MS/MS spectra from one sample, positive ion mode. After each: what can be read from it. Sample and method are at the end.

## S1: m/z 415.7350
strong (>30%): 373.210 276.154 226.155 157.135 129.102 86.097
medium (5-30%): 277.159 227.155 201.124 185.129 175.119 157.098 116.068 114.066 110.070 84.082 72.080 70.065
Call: By mass alone: 157.098 C7H13N2O2+, 129.102 C6H13N2O+, 114.066 C4H8N3O+, 70.065 C4H8N+. RT 158 s.

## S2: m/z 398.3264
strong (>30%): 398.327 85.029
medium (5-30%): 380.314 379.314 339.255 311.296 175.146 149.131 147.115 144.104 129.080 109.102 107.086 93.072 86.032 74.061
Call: Composition C23H44NO4+; not identified further. Likely class: Fatty Acyls. A better scan would help confirm this. RT 385 s.
Annotated peaks: 398.327: C23H44NO4+ precursor; 311.296: C20H39O2+ (loss of C3H5NO2); 109.102: C8H13+; 107.086: C8H11+; 85.029: C4H5O2+; 74.061: C3H8NO+

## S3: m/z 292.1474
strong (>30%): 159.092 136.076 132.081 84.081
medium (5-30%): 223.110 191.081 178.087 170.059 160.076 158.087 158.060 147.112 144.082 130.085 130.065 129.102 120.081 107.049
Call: By mass alone: 159.092 C10H11N2+, 136.076 C8H10NO+, 132.081 C9H10N+, 130.065 C9H8N+, 120.081 C8H10N+, 84.081 C5H10N+. RT 156 s.

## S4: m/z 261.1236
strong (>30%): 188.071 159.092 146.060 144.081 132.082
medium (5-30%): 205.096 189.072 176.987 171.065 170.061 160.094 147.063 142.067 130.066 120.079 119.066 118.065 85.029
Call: [M+H]+ of C14H16N2O3; a weak lead is 3-(1H-indol-3-yl)-2-(propanoylamino)propanoic acid, CCC(=O)NC(Cc1c[nH]c2ccccc12)C(=O)O or something close to it. The candidate was generated in silico. Likely class: Carboxylic acids and derivatives. RT 222 s.
Annotated peaks: 188.071: C11H10NO2+ (loss of C3H7NO); 170.061: C11H8NO+ (loss of C3H9NO2); 159.092: C10H11N2+; 146.060: C9H8NO+; 144.081: C10H10N+; 132.082: C9H10N+; 130.066: C9H8N+; 118.065: C8H8N+; 85.029: C4H5O2+
Candidates for C14H16N2O3 [M+H]+, with the chance of each: 3-(1H-indol-3-yl)-2-(propanoylamino)propanoic acid, CCC(=O)NC(Cc1c[nH]c2ccccc12)C(=O)O (in silico): 0.83; not listed: 0.17

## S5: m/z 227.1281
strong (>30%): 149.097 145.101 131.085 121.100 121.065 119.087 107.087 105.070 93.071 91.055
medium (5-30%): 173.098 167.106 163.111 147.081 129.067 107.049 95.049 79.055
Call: [M+H]+ of C12H18O4; best candidate, uncertain: 12-hydroxyjasmonic acid, O=C(O)CC1CCC(=O)C1CC=CCCO. Likely class: Fatty Acyls. RT 182 s.
Annotated peaks: 167.106: C10H15O2+ (loss of C2H4O2); 149.097: C10H13O+ (loss of C2H6O3); 147.081: C10H11O+ (loss of C2H8O3); 145.101: C11H13+ (loss of CH6O4); 131.085: C10H11+ (loss of C2H8O4); 121.100: C9H13+; 121.065: C8H9O+; 107.049: C7H7O+; 105.070: C8H9+; 95.049: C6H7O+; 93.071: C7H9+; 91.055: C7H7+; 79.055: C6H7+
Candidates for C12H18O4 [M+H]+, with the chance of each: 12-hydroxyjasmonic acid, O=C(O)CC1CCC(=O)C1CC=CCCO: 0.54; 4'-hydroxyjasmonic acid, CC(O)C=CCC1C(=O)CCC1CC(=O)O: 0.07; 8-hydroxyjasmonic acid, CCC=CC(O)C1C(=O)CCC1CC(=O)O: 0.03; not listed: 0.36

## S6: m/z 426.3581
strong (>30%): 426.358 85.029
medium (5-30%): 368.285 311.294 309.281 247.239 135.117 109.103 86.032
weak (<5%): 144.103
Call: Probably CAR 18:1, C25H48NO4, as [M]+. RT 417 s.
Annotated peaks: 426.358: C25H48NO4+ precursor; 311.294: C20H39O2+; 144.103: C7H14NO2+; 135.117: C10H15+; 85.029: C4H5O2+

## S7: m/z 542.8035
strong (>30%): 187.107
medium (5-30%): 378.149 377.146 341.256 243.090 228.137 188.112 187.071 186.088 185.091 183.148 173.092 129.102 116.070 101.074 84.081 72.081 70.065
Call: By mass alone: 173.092 C7H13N2O3+, 116.070 C5H10NO2+, 84.081 C5H10N+, 72.081 C4H10N+, 70.065 C4H8N+. RT 174 s.

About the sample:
Source: Acinonyx jubatus
Mass spectrometer: maXis
Sample metadata: health: healthy; material: feces
Title: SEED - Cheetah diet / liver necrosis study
